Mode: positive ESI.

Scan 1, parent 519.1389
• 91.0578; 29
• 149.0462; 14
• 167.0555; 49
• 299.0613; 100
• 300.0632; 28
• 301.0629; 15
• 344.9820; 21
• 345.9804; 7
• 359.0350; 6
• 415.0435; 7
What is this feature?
Likely siloxane background ion. (p = 0.95). RT 16 s.

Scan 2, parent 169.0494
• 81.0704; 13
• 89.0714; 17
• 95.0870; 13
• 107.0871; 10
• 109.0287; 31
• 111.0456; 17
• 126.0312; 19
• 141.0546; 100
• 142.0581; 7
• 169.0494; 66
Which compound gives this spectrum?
Likely formula C8H8O4 ([M+H]+, ion C8H9O4+). (p = 0.86). RT 3 s.
Peaks: 169.0494 C8H9O4+ precursor | 141.0546 C7H9O3+ | 126.0312 C6H6O3+• | 111.0456 C6H7O2+ | 109.0287 C6H5O2+ | 81.0704 C6H9+
Possible structures for C8H8O4 [M+H]+ (probability): (4-methoxy-6-oxocyclohexa-1,3-dien-1-yl) formate, COC1=CC=C(OC=O)C(=O)C1, p=0.05 | (2-hydroxy-4-methoxyphenyl) formate, COc1ccc(OC=O)c(O)c1, p=0.04 | 2,6-Dimethoxyquinone, COC1=CC(=O)C=C(OC)C1=O, p=0.04 | none of these, p=0.87

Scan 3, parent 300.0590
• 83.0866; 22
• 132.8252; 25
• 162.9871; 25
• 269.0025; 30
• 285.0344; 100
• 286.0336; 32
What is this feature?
Likely siloxane background ion. This scan alone may not settle the call. (p = 0.93). RT 17 s.

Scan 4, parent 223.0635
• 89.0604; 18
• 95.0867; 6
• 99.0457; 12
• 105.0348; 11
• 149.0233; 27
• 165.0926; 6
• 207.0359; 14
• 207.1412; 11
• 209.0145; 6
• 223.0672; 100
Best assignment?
Small ions: 95.0867 C7H11+, 89.0604 C4H9O2+. Possible markers: 89.0604 (polyethylene glycol unit). RT 13 s.

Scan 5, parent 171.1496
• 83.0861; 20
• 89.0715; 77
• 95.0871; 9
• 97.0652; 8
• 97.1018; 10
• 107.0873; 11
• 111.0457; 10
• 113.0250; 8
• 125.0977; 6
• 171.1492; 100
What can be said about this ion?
Likely formula C9H18N2O ([M+H]+, ion C9H19N2O+). (p = 0.88). RT 9 s.
Peaks: 171.1492 C9H19N2O+ precursor | 97.1018 C7H13+ | 97.0652 C6H9O+ | 89.0715 C3H9N2O+ | 83.0861 C6H11+
Possible structures for C9H18N2O [M+H]+ (probability): 3-Cyclohexyl-1,1-dimethylurea, CN(C)C(=O)NC1CCCCC1, p=0.24 | 1-Cyclohexyl-3-ethylurea, CCNC(=O)NC1CCCCC1, p=0.05 | none of these, p=0.71

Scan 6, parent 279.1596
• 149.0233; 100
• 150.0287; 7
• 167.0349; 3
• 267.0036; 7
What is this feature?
Tentatively MEHP, CCCCC(CC)COC(=O)c1ccccc1C(=O)O (C16H22O4, [M+H]+). Class: Benzene and substituted derivatives. (p = 0.63). RT 15 s.
Peaks: 149.0233 C8H5O3+
Possible structures for C16H22O4 [M+H]+ (probability): MEHP, CCCCC(CC)COC(=O)c1ccccc1C(=O)O, p=0.63 | Octyl hydrogen phthalate, CCCCCCCCOC(=O)c1ccccc1C(=O)O, p=0.04 | none of these, p=0.33

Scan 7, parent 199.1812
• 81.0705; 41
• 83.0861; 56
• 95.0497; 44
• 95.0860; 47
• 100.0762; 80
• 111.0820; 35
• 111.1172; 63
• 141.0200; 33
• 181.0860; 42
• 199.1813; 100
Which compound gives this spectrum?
Tentative composition C11H23N2O+. This ion alone may not settle the call. (p = 0.79). RT 18 s.
Peaks: 199.1813 C11H23N2O+ precursor | 111.1172 C8H15+ | 100.0762 C5H10NO+ | 95.0860 C7H11+ | 95.0497 C6H7O+ | 83.0861 C6H11+ | 81.0705 C6H9+

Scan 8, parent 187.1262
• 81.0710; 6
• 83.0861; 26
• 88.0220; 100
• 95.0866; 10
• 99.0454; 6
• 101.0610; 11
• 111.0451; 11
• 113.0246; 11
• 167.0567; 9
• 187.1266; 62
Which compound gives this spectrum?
[M+H]+ of C9H18N2S, probably 3-cyclohexyl-1,1-dimethylthiourea, CN(C)C(=S)NC1CCCCC1. This scan alone may not settle the call. (p = 0.71). RT 16 s.
Peaks: 187.1266 C9H19N2S+ precursor | 95.0866 C7H11+ | 88.0220 C3H6NS+ | 83.0861 C6H11+ | 81.0710 C6H9+
Possible structures for C9H18N2S [M+H]+ (probability): 3-cyclohexyl-1,1-dimethylthiourea, CN(C)C(=S)NC1CCCCC1, p=0.71 | none of these, p=0.29

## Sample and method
Source given for the study: environmental samples
Acquired on: Q-Exactive
Preparation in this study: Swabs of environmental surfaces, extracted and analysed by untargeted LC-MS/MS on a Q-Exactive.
Material: environmental swab
Setting: human habitat
Study: MS Human Habitat Group 2
Tags: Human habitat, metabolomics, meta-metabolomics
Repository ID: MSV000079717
